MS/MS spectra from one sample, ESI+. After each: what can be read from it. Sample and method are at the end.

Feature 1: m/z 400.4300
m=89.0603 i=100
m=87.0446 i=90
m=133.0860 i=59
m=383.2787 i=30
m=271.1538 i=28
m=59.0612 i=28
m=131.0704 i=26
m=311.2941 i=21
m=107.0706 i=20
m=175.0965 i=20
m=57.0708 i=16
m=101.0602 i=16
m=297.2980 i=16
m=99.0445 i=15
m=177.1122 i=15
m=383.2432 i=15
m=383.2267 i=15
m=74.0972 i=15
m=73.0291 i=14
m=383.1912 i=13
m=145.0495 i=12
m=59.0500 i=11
By mass alone: 107.0706 C4H11O3+, 101.0602 C5H9O2+, 99.0445 C5H7O2+, 89.0603 C4H9O2+, 87.0446 C4H7O2+, 74.0972 C4H12N+, 73.0291 C3H5O2+, 59.0612 C2H7N2+, 59.0500 C3H7O+, 57.0708 C4H9+. No formula scored well. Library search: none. Energy setting: 25.

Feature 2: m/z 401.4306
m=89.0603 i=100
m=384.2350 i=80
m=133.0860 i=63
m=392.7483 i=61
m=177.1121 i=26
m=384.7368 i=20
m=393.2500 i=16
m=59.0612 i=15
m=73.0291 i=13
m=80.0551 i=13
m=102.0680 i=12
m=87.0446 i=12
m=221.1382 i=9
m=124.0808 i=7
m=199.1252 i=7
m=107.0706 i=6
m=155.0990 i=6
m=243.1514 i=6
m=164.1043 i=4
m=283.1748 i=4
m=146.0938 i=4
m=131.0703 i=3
By mass alone: 107.0706 C4H11O3+, 89.0603 C4H9O2+, 87.0446 C4H7O2+, 73.0291 C3H5O2+, 59.0612 C2H7N2+. No formula scored well. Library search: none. Energy setting: 25.

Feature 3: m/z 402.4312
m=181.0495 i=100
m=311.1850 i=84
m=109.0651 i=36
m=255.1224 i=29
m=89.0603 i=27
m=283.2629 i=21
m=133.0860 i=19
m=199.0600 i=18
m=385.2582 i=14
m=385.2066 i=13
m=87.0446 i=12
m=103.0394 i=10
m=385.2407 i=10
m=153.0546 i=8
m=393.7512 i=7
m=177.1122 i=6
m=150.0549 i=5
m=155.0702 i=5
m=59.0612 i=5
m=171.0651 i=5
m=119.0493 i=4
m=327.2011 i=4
By mass alone: 109.0651 C7H9O+, 103.0394 C4H7O3+, 89.0603 C4H9O2+, 87.0446 C4H7O2+, 59.0612 C2H7N2+. No formula scored well. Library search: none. Energy setting: 25.

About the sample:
Sample origin: Mus musculus
MS platform: Thermo Q Exactive Plus Orbitrap
Preparation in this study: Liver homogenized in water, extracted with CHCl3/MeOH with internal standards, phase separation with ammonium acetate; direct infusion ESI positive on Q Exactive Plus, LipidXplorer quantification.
Time: 12 weeks
Treatment: 50 nm polystyrene nanoplastic
Material: liver
Dose: 100 mg/kg body weight weekly
Sample: sample source: Liver
Title: Investigation of Hepatic Lipid Alterations Following and Nanoplastic-Ingestion
Repository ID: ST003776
